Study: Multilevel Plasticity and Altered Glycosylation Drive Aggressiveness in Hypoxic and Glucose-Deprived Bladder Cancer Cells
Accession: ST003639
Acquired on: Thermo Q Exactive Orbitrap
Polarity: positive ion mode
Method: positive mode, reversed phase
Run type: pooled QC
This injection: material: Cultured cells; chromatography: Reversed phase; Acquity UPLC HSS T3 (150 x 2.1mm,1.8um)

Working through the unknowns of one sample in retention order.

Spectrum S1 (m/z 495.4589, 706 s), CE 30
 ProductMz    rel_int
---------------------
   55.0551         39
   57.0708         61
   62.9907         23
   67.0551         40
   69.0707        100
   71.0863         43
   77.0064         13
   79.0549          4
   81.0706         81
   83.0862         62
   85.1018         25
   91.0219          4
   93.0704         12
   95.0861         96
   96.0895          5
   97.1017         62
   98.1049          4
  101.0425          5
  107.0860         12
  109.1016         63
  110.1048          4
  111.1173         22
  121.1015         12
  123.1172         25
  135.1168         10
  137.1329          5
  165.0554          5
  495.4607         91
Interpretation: Best ion formula, uncertain: C32H63OS+. Confidence 0.64.
Annotated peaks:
55.0551: C4H7+
57.0708: C4H9+
62.9907: CH3OS+
67.0551: C5H7+
69.0707: C5H9+
71.0863: C5H11+
77.0064: C2H5OS+
79.0549: C6H7+
81.0706: C6H9+
83.0862: C6H11+
85.1018: C6H13+
91.0219: C3H7OS+
93.0704: C7H9+
95.0861: C7H11+
97.1017: C7H13+
101.0425: C5H9S+
107.0860: C8H11+
109.1016: C8H13+
111.1173: C8H15+
121.1015: C9H13+
123.1172: C9H15+
135.1168: C10H15+
137.1329: C10H17+
495.4607: C32H63OS+ (precursor)

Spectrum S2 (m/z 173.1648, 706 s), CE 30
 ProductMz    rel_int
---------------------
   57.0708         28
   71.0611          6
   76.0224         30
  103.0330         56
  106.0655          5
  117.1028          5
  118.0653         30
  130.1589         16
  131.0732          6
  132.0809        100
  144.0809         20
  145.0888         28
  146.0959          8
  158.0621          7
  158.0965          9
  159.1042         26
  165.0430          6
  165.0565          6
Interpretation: Best ion formula, uncertain: C9H21N2O+. This spectrum alone may not be enough to confirm it. Much of the strong signal is not assigned to this ion. The spectrum may be mixed.

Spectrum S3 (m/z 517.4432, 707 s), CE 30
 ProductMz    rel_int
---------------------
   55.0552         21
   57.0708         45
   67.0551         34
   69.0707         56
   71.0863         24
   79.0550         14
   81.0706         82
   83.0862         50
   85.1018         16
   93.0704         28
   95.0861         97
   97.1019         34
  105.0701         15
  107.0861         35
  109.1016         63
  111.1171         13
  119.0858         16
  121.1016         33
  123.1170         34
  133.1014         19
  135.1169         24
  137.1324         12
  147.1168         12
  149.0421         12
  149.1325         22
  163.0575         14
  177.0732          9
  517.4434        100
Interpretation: Formula candidates: C34H61OS+, score 0.52. The first would be C34H60OS as [M+H]+. Under C34H61OS+: assigned ions: 177.0732 C11H13S+, 163.0575 C10H11S+, 149.1325 C11H17+, 149.0421 C9H9S+, 147.1168 C11H15+, 137.1324 C10H17+, 135.1169 C10H15+, 133.1014 C10H13+, 123.1170 C9H15+, 121.1016 C9H13+, 119.0858 C9H11+, 111.1171 C8H15+, 109.1016 C8H13+, 107.0861 C8H11+, 105.0701 C8H9+, 97.1019 C7H13+, 95.0861 C7H11+, 93.0704 C7H9+, 85.1018 C6H13+, 83.0862 C6H11+, 81.0706 C6H9+, 79.0550 C6H7+, 71.0863 C5H11+, 69.0707 C5H9+, 67.0551 C5H7+, 57.0708 C4H9+, 55.0552 C4H7+.

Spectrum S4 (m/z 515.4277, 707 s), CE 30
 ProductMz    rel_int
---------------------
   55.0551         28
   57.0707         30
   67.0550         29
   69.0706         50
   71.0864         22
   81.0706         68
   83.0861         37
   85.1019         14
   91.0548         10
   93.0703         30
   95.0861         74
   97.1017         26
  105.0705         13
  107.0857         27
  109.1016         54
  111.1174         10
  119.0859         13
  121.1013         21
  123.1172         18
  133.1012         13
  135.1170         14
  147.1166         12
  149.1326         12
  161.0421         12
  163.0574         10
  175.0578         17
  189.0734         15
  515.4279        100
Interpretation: By mass alone: 149.1326 C11H17+, 135.1170 C10H15+, 133.1012 C10H13+, 123.1172 C9H15+, 121.1013 C9H13+, 119.0859 C9H11+, 111.1174 C8H15+, 109.1016 C8H13+, 107.0857 C8H11+, 105.0705 C8H9+, 97.1017 C7H13+, 95.0861 C7H11+, 93.0703 C7H9+, 91.0548 C7H7+, 85.1019 C6H13+, 83.0861 C6H11+, 81.0706 C6H9+, 71.0864 C5H11+, 69.0706 C5H9+, 67.0550 C5H7+, 57.0707 C4H9+, 55.0551 C4H7+.

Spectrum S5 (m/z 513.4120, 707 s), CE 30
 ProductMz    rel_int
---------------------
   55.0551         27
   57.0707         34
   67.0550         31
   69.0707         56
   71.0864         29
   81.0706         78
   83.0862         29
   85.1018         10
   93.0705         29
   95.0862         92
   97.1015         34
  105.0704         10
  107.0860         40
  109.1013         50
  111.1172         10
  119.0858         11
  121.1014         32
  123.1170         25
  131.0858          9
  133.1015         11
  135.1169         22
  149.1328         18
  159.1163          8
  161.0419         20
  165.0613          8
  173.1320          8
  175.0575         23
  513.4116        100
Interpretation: By mass alone: 149.1328 C11H17+, 135.1169 C10H15+, 133.1015 C10H13+, 131.0858 C10H11+, 123.1170 C9H15+, 121.1014 C9H13+, 119.0858 C9H11+, 111.1172 C8H15+, 109.1013 C8H13+, 107.0860 C8H11+, 105.0704 C8H9+, 97.1015 C7H13+, 95.0862 C7H11+, 93.0705 C7H9+, 85.1018 C6H13+, 83.0862 C6H11+, 81.0706 C6H9+, 71.0864 C5H11+, 69.0707 C5H9+, 67.0550 C5H7+, 57.0707 C4H9+, 55.0551 C4H7+. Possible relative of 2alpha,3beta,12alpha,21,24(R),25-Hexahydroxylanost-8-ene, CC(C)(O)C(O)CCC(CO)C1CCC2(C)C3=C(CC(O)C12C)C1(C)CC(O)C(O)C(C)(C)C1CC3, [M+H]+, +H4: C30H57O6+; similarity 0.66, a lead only.

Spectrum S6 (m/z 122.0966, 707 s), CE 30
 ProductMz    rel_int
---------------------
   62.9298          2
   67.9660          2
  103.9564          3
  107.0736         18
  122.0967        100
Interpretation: Ion C8H12N+, likely [M+H]+ of C8H11N; structure open. Confidence 0.73.
Annotated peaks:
107.0736: C7H9N+•
122.0967: C8H12N+ (precursor)
Structure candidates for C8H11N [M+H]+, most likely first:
N,N-Dimethylaniline, CN(C)c1ccccc1, p=0.34
2,4-Dimethylaniline, Cc1ccc(N)c(C)c1, p=0.08
3,4-Dimethylaniline, Cc1ccc(N)cc1C, p=0.07
other, p=0.51

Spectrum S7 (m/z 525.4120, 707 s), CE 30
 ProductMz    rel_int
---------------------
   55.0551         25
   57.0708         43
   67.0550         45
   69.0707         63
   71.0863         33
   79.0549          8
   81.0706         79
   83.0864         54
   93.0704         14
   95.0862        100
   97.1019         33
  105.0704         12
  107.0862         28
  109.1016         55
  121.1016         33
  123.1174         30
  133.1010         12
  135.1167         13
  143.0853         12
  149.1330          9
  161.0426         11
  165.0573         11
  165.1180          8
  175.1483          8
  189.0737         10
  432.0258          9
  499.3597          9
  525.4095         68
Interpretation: By mass alone: 149.1330 C11H17+, 135.1167 C10H15+, 133.1010 C10H13+, 123.1174 C9H15+, 121.1016 C9H13+, 109.1016 C8H13+, 107.0862 C8H11+, 105.0704 C8H9+, 97.1019 C7H13+, 95.0862 C7H11+, 93.0704 C7H9+, 83.0864 C6H11+, 81.0706 C6H9+, 79.0549 C6H7+, 71.0863 C5H11+, 69.0707 C5H9+, 67.0550 C5H7+, 57.0708 C4H9+, 55.0551 C4H7+.

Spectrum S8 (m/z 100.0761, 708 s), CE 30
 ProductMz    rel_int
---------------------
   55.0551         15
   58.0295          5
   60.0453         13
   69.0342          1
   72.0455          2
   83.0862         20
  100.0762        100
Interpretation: Best ion formula, uncertain: C5H10NO+. Confidence 0.88.
Annotated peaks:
55.0551: C4H7+ (CH3NO lost)
58.0295: C2H4NO+ (C3H6 lost)
60.0453: C2H6NO+ (C3H4 lost)
69.0342: C4H5O+ (CH5N lost)
72.0455: C3H6NO+ (C2H4 lost)
100.0762: C5H10NO+ (precursor)
Structure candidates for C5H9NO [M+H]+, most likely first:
alpha-Valerolactam, CCCC1NC1=O, p=0.10
other, p=0.90

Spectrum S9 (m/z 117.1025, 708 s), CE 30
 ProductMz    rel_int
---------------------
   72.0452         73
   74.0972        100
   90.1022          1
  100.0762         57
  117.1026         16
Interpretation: Likely 1,1-diethylurea, CCN(CC)C(N)=O (C5H12N2O, [M+H]+). Likely class: Organic carbonic acids and derivatives. Confidence 0.75.
Annotated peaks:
72.0452: C3H6NO+ (C2H7N lost)
74.0972: C4H12N+ (HNCO lost)
100.0762: C5H10NO+ (NH3 lost)
117.1026: C5H13N2O+ (precursor)
Structure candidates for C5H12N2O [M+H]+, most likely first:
1,1-diethylurea, CCN(CC)C(N)=O, p=0.75
other, p=0.25

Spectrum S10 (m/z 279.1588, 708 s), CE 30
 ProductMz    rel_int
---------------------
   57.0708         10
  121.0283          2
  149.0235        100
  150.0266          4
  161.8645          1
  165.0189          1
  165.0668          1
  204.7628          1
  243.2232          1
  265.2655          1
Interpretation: [M+H]+ of C16H22O4; a weak lead is Dibutyl phthalate, CCCCOC(=O)c1ccccc1C(=O)OCCCC or something close to it. Likely class: Benzene and substituted derivatives. Confidence 0.68.
Annotated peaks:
57.0708: C4H9+
149.0235: C8H5O3+
Structure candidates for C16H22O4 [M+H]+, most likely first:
Dibutyl phthalate, CCCCOC(=O)c1ccccc1C(=O)OCCCC, p=0.68
Diisobutyl phthalate, CC(C)COC(=O)c1ccccc1C(=O)OCC(C)C, p=0.09
other, p=0.23

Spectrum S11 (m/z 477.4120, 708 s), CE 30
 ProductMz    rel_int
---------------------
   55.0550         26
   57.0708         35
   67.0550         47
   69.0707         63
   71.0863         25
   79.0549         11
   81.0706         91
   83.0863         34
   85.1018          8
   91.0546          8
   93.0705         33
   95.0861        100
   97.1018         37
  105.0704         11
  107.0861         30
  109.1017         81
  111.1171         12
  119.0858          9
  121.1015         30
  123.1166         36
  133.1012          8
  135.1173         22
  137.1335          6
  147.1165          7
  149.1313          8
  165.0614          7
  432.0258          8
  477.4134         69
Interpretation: By mass alone: 137.1335 C10H17+, 135.1173 C10H15+, 133.1012 C10H13+, 123.1166 C9H15+, 121.1015 C9H13+, 119.0858 C9H11+, 111.1171 C8H15+, 109.1017 C8H13+, 107.0861 C8H11+, 105.0704 C8H9+, 97.1018 C7H13+, 95.0861 C7H11+, 93.0705 C7H9+, 91.0546 C7H7+, 85.1018 C6H13+, 83.0863 C6H11+, 81.0706 C6H9+, 79.0549 C6H7+, 71.0863 C5H11+, 69.0707 C5H9+, 67.0550 C5H7+, 55.0550 C4H7+. Formula candidates: C31H57OS+, score 0.45.

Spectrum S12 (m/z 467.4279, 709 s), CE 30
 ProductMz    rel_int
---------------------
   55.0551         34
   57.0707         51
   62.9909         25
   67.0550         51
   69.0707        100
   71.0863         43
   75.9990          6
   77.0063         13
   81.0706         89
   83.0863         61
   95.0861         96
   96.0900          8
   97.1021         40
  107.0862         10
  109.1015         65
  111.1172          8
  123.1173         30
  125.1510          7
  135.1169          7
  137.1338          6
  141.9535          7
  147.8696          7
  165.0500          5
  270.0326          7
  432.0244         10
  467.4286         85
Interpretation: By mass alone: 135.1169 C10H15+, 123.1173 C9H15+, 111.1172 C8H15+, 109.1015 C8H13+, 107.0862 C8H11+, 97.1021 C7H13+, 95.0861 C7H11+, 83.0863 C6H11+, 81.0706 C6H9+, 71.0863 C5H11+, 69.0707 C5H9+, 67.0550 C5H7+, 57.0707 C4H9+, 55.0551 C4H7+. Formula candidates: C30H59OS+, score 0.43.

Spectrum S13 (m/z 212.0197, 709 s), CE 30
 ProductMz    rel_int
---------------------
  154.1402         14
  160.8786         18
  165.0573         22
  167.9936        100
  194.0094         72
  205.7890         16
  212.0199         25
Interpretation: Best ion formula, uncertain: C9H10NOS2+. Confidence 0.51.
Annotated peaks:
167.9936: C7H6NS2+ (C2H4O lost)
194.0094: C9H8NS2+ (H2O lost)
212.0199: C9H10NOS2+ (precursor)
Structure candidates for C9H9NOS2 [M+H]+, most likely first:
2-(1,3-benzothiazol-2-ylsulfanyl)ethanol, OCCSc1nc2ccccc2s1, p=0.21
other, p=0.79

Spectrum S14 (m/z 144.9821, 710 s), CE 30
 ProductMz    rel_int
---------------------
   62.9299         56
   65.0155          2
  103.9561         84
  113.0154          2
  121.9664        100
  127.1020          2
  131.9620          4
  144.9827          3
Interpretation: Likely inorganic or metal-containing ion. Confidence 0.80.

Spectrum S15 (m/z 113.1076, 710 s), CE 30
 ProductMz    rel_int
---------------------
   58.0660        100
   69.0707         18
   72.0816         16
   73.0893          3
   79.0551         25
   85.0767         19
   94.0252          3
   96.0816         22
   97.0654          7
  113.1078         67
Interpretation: Ion C6H13N2+, likely [M+H]+ of C6H12N2; structure open. Confidence 0.73.
Annotated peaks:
58.0660: C3H8N+ (C3H5N lost)
69.0707: C5H9+ (CH4N2 lost)
72.0816: C4H10N+ (C2H3N lost)
85.0767: C4H9N2+ (C2H4 lost)
96.0816: C6H10N+ (NH3 lost)
113.1078: C6H13N2+ (precursor)

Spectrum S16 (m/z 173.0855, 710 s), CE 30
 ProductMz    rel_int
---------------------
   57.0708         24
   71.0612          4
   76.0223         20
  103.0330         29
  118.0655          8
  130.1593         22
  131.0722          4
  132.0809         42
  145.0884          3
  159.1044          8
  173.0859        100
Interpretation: Ion C6H13N4S+, likely [M+H]+ of C6H12N4S; structure open.

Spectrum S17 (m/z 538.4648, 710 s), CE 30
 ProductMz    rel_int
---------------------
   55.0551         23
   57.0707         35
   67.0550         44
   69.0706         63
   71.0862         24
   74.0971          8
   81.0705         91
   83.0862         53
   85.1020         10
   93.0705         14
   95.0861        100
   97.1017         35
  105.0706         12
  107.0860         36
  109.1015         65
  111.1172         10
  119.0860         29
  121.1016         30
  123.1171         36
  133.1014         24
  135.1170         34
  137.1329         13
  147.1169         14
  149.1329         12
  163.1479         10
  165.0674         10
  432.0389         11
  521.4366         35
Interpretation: Formula candidates: C33H64NO2S+, score 0.76. Under C33H64NO2S+: peaks explained: 163.1479 C12H19+, 149.1329 C11H17+, 147.1169 C11H15+, 137.1329 C10H17+, 135.1170 C10H15+, 133.1014 C10H13+, 123.1171 C9H15+, 121.1016 C9H13+, 119.0860 C9H11+, 111.1172 C8H15+, 109.1015 C8H13+, 107.0860 C8H11+, 105.0706 C8H9+, 97.1017 C7H13+, 95.0861 C7H11+, 93.0705 C7H9+, 85.1020 C6H13+, 83.0862 C6H11+, 81.0705 C6H9+, 74.0971 C4H12N+, 71.0862 C5H11+, 69.0706 C5H9+, 67.0550 C5H7+, 57.0707 C4H9+, 55.0551 C4H7+.

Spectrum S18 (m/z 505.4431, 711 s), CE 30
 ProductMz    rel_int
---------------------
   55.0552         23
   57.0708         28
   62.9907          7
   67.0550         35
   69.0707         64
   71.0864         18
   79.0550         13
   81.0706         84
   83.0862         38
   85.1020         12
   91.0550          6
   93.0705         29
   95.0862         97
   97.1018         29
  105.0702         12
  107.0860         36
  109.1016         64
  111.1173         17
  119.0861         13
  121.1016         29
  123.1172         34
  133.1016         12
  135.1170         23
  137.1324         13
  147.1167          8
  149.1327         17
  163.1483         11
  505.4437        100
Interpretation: By mass alone: 163.1483 C12H19+, 149.1327 C11H17+, 137.1324 C10H17+, 135.1170 C10H15+, 133.1016 C10H13+, 123.1172 C9H15+, 121.1016 C9H13+, 119.0861 C9H11+, 111.1173 C8H15+, 109.1016 C8H13+, 107.0860 C8H11+, 105.0702 C8H9+, 97.1018 C7H13+, 95.0862 C7H11+, 93.0705 C7H9+, 91.0550 C7H7+, 85.1020 C6H13+, 83.0862 C6H11+, 81.0706 C6H9+, 79.0550 C6H7+, 71.0864 C5H11+, 69.0707 C5H9+, 67.0550 C5H7+. Formula candidates: C33H61OS+, score 0.49.

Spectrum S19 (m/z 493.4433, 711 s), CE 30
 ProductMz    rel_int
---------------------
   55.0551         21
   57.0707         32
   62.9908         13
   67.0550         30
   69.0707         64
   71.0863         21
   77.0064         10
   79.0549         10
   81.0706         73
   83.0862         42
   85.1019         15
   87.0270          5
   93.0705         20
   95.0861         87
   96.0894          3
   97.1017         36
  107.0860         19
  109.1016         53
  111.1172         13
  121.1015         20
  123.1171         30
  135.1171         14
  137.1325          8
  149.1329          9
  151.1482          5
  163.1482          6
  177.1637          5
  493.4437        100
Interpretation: By mass alone: 163.1482 C12H19+, 151.1482 C11H19+, 149.1329 C11H17+, 137.1325 C10H17+, 135.1171 C10H15+, 123.1171 C9H15+, 121.1015 C9H13+, 111.1172 C8H15+, 109.1016 C8H13+, 107.0860 C8H11+, 97.1017 C7H13+, 95.0861 C7H11+, 93.0705 C7H9+, 85.1019 C6H13+, 83.0862 C6H11+, 81.0706 C6H9+, 79.0549 C6H7+, 71.0863 C5H11+, 69.0707 C5H9+, 67.0550 C5H7+, 57.0707 C4H9+, 55.0551 C4H7+. Formula candidates: C32H61OS+, score 0.46.
